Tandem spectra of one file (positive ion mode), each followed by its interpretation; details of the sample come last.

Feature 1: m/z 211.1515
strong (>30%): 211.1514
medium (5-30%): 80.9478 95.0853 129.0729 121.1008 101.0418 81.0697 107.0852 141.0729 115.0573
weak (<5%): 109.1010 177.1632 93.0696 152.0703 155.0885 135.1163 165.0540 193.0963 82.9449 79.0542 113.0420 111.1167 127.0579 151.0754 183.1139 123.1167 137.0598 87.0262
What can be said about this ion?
Likely formula C13H22S ([M+H]+, ion C13H23S+). (p = 0.85). Retention time: 0.7 min.
Peaks:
m/z 211.1514 C13H23S+ (precursor)
m/z 177.1632 C13H21+ (H2S lost)
m/z 155.0885 C9H15S+ (C4H8 lost)
m/z 141.0729 C8H13S+ (C5H10 lost)
m/z 135.1163 C10H15+ (C3H8S lost)
m/z 129.0729 C7H13S+ (C6H10 lost)
m/z 127.0579 C7H11S+ (C6H12 lost)
m/z 123.1167 C9H15+ (C4H8S lost)
m/z 115.0573 C6H11S+ (C7H12 lost)
m/z 113.0420 C6H9S+ (C7H14 lost)
m/z 111.1167 C8H15+
m/z 109.1010 C8H13+
m/z 107.0852 C8H11+
m/z 101.0418 C5H9S+
m/z 95.0853 C7H11+
m/z 93.0696 C7H9+
m/z 87.0262 C4H7S+
m/z 81.0697 C6H9+
m/z 79.0542 C6H7+

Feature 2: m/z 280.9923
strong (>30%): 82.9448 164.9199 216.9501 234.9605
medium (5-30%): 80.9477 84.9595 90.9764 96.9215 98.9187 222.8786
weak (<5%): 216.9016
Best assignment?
Likely inorganic or metal-containing ion. (p = 0.80). Retention time: 0.6 min.

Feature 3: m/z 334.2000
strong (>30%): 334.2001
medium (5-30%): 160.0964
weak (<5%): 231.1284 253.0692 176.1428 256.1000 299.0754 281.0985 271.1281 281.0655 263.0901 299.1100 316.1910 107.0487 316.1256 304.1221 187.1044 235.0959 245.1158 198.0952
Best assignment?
Tentative composition C19H28NO4+. (p = 0.67). Retention time: 0.8 min.
Peaks:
m/z 334.2001 C19H28NO4+ (precursor)
m/z 316.1910 C19H26NO3+ (H2O lost)
m/z 245.1158 C15H17O3+ (C4H11NO lost)
m/z 235.0959 C13H15O4+ (C6H13N lost)
m/z 176.1428 C12H18N+
m/z 160.0964 C7H14NO3+
m/z 107.0487 C7H7O+

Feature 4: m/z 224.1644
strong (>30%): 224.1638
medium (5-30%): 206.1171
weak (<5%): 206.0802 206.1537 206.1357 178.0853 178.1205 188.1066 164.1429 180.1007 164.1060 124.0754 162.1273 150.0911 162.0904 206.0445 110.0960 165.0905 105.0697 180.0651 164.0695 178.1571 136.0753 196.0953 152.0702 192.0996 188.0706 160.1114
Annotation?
Tentative composition C13H22NO2+. This scan alone may not settle the call. Retention time: 0.6 min.

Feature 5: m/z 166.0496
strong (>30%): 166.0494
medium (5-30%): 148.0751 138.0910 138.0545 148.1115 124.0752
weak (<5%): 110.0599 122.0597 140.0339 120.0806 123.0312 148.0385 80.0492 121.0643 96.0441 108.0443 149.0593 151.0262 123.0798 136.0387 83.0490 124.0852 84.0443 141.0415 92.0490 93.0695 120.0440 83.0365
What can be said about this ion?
Tentative composition C8H8NO3+. Retention time: 2.3 min.

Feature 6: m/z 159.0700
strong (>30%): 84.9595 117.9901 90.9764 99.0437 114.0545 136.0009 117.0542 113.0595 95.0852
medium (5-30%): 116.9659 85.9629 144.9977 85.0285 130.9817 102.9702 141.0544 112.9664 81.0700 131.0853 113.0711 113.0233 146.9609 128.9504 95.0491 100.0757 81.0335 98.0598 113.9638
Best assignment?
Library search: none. Formula: undetermined. Low-mass fragments fit 100.0757 C5H10NO+, 98.0598 C5H8NO+, 95.0852 C7H11+, 81.0700 C6H9+. Retention time: 0.8 min.

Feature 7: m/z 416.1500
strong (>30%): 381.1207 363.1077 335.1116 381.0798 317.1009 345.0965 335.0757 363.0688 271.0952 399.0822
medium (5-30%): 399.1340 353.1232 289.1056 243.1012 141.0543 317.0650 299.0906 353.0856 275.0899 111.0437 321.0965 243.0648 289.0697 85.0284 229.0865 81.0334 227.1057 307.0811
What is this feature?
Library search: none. Formula: undetermined. Low-mass fragments fit 141.0543 C7H9O3+, 111.0437 C6H7O2+, 85.0284 C4H5O2+, 81.0334 C5H5O+. Retention time: 1.5 min.

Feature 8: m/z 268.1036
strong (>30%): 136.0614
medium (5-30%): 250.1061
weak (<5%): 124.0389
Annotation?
Likely Adenosine, Nc1ncnc2c1ncn2C1OC(CO)C(O)C1O (C10H13N5O4, [M+H]+). Likely class: Purine nucleosides. (p = 0.71). Retention time: 0.9 min.
Chance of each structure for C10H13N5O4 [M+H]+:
Adenosine, Nc1ncnc2c1ncn2C1OC(CO)C(O)C1O (0.71)
not listed (0.29)
Peaks:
m/z 136.0614 C5H6N5+ protonated adenine
m/z 124.0389 C6H6NO2+

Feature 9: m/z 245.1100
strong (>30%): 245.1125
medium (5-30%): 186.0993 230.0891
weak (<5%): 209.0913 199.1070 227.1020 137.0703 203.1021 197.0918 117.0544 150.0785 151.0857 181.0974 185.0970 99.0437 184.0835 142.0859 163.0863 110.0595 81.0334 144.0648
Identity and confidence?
Tentatively palythine, COC1C(=N)CC(O)(CO)CC1=NCC(=O)O or a related isomer (C10H16N2O5, [M+H]+). Likely class: Carboxylic acids and derivatives. (p = 0.60). Retention time: 0.9 min.
Chance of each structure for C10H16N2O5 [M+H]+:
palythine, COC1C(=N)CC(O)(CO)CC1=NCC(=O)O (0.34)
not listed (0.66)
Peaks:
m/z 245.1125 C10H17N2O5+ (precursor)
m/z 230.0891 C9H14N2O5+•
m/z 227.1020 C10H15N2O4+ (H2O lost)
m/z 209.0913 C10H13N2O3+ (2 H2O lost)
m/z 203.1021 C8H15N2O4+ (C2H2O lost)
m/z 199.1070 C9H15N2O3+ (CH2O2 lost)
m/z 197.0918 C9H13N2O3+ (CH4O2 lost)
m/z 181.0974 C9H13N2O2+ (CH2O2 + H2O lost)
m/z 163.0863 C9H11N2O+ (CH6O4 lost)
m/z 151.0857 C8H11N2O+ (C2H6O4 lost)
m/z 144.0648 C6H10NO3+
m/z 142.0859 C7H12NO2+
m/z 137.0703 C7H9N2O+
m/z 117.0544 C5H9O3+
m/z 110.0595 C6H8NO+
m/z 99.0437 C5H7O2+
m/z 81.0334 C5H5O+

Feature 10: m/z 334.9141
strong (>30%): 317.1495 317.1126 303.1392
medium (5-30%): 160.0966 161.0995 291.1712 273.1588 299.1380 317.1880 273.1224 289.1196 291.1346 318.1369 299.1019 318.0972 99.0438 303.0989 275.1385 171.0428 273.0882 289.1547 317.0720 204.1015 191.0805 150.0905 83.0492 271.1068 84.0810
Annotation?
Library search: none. Formula: undetermined. Low-mass fragments fit 99.0438 C5H7O2+, 84.0810 C5H10N+, 83.0492 C5H7O+. Retention time: 0.6 min.

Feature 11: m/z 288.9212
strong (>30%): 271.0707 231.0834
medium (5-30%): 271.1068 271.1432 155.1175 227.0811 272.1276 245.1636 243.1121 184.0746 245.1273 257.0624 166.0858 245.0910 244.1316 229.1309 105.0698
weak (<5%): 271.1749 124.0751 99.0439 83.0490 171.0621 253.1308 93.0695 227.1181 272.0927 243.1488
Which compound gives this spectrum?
Likely inorganic or metal-containing ion. This scan alone may not settle the call. (p = 0.78). Retention time: 0.6 min.

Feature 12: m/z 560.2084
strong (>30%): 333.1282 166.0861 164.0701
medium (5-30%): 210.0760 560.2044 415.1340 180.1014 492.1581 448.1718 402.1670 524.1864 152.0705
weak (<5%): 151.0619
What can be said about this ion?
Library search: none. Ranked ion formulas (unconfirmed): C23H34N3O13+ (95% of fragment height). Low-mass fragments fit 166.0861 C9H12NO2+, 152.0705 C8H10NO2+. Retention time: 0.9 min.

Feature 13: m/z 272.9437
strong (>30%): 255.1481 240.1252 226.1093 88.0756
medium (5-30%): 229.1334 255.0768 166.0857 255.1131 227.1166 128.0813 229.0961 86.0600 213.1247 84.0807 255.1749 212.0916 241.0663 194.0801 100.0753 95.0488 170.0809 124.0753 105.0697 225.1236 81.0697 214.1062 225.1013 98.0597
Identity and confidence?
Likely inorganic or metal-containing ion. This scan alone may not settle the call. (p = 0.78). Retention time: 0.6 min.

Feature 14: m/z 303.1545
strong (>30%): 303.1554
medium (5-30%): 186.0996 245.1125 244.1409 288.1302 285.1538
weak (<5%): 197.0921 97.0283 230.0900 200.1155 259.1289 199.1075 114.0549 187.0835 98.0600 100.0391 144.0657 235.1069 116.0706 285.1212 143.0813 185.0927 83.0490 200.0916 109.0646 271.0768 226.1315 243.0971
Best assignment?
[M+H]+ of C13H22N2O6; probably Palythinol, COC1=C(NC(C)CO)CC(O)(CO)CC1=NCC(=O)O or a near isomer. Likely class: Carboxylic acids and derivatives. (p = 0.73). Retention time: 0.8 min.
Chance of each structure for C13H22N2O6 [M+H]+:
Palythinol, COC1=C(NC(C)CO)CC(O)(CO)CC1=NCC(=O)O (0.32)
COC1=C(NCC(C)O)CC(O)(CO)CC1=NCC(=O)O (0.12)
CN=C1CC(O)(CO)CC(NC(C(=O)O)C(C)O)=C1OC (0.10)
not listed (0.46)
Peaks:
m/z 303.1554 C13H23N2O6+ (precursor)
m/z 288.1302 C12H20N2O6+•
m/z 259.1289 C11H19N2O5+ (C2H4O lost)
m/z 245.1125 C10H17N2O5+ (C3H6O lost)
m/z 243.0971 C10H15N2O5+ (C3H8O lost)
m/z 235.1069 C12H15N2O3+ (CH8O3 lost)
m/z 230.0900 C9H14N2O5+•
m/z 200.0916 C9H14NO4+
m/z 199.1075 C9H15N2O3+
m/z 197.0921 C9H13N2O3+
m/z 144.0657 C6H10NO3+
m/z 143.0813 C6H11N2O2+
m/z 116.0706 C5H10NO2+
m/z 114.0549 C5H8NO2+
m/z 109.0646 C7H9O+
m/z 100.0391 C4H6NO2+
m/z 98.0600 C5H8NO+
m/z 97.0283 C5H5O2+
m/z 83.0490 C5H7O+

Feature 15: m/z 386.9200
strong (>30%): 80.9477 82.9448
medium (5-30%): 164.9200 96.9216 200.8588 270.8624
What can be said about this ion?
Likely inorganic or metal-containing ion. (p = 0.80). Retention time: 0.6 min.

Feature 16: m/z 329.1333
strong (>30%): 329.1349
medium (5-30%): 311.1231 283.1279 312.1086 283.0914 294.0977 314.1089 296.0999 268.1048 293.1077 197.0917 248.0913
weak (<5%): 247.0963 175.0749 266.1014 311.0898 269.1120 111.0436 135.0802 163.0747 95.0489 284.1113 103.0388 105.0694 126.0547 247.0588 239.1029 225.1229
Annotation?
Tentative composition C14H21N2O7+. (p = 0.65). Retention time: 1.0 min.
Chance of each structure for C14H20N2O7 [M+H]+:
CC=C(NC1=C(OC)C(=NCC(=O)O)CC(O)(CO)C1)C(=O)O (0.13)
not listed (0.87)
Peaks:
m/z 329.1349 C14H21N2O7+ (precursor)
m/z 311.1231 C14H19N2O6+ (H2O lost)
m/z 296.0999 C13H16N2O6+•
m/z 284.1113 C13H18NO6+ (CH3NO lost)
m/z 283.1279 C13H19N2O5+ (CH2O2 lost)
m/z 283.0914 C12H15N2O6+ (C2H6O lost)
m/z 269.1120 C12H17N2O5+ (C2H4O2 lost)
m/z 268.1048 C12H16N2O5+•
m/z 266.1014 C13H16NO5+ (CH5NO2 lost)
m/z 248.0913 C13H14NO4+ (CH7NO3 lost)
m/z 247.0588 C13H11O5+ (CH10N2O2 lost)
m/z 239.1029 C11H15N2O4+ (C3H6O3 lost)
m/z 225.1229 C11H17N2O3+
m/z 197.0917 C9H13N2O3+
m/z 175.0749 C11H11O2+
m/z 163.0747 C10H11O2+
m/z 135.0802 C9H11O+
m/z 126.0547 C6H8NO2+
m/z 111.0436 C6H7O2+
m/z 105.0694 C8H9+
m/z 103.0388 C4H7O3+
m/z 95.0489 C6H7O+

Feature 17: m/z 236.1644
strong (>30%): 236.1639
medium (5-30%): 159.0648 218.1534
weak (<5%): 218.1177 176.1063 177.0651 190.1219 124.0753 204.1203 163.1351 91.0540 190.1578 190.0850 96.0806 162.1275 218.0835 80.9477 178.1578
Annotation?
Tentative composition C14H22NO2+. This scan alone may not settle the call. Retention time: 0.7 min.

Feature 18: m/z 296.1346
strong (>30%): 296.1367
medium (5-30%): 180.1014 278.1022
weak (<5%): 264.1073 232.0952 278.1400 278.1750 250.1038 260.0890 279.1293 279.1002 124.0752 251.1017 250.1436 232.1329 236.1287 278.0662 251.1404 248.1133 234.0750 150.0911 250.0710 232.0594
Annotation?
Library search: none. Formula: undetermined. Losses from the precursor: CH4O to 264.1073. Low-mass fragments fit 124.0752 C7H10NO+. Retention time: 1.1 min.

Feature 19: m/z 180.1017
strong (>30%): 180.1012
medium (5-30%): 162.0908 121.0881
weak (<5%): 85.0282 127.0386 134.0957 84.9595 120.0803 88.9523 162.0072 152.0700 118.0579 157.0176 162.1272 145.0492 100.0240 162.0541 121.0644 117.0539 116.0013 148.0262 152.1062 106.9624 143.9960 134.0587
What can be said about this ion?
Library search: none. Ranked ion formulas (unconfirmed): C10H14NO2+ (45% of fragment height). The first would be C10H13NO2 as [M+H]+. Assuming C10H14NO2+: fragment formulas: 162.0908 C10H12NO+, 152.1062 C9H14NO+, 152.0700 C8H10NO2+, 134.0957 C9H12N+, 121.0644 C8H9O+, 120.0803 C8H10N+, 85.0282 C4H5O2+. Losses from the precursor: H2O to 162.0908, C2H4 to 152.0700, CH2O2 to 134.0957, C2H4O2 to 120.0803. Retention time: 0.8 min.
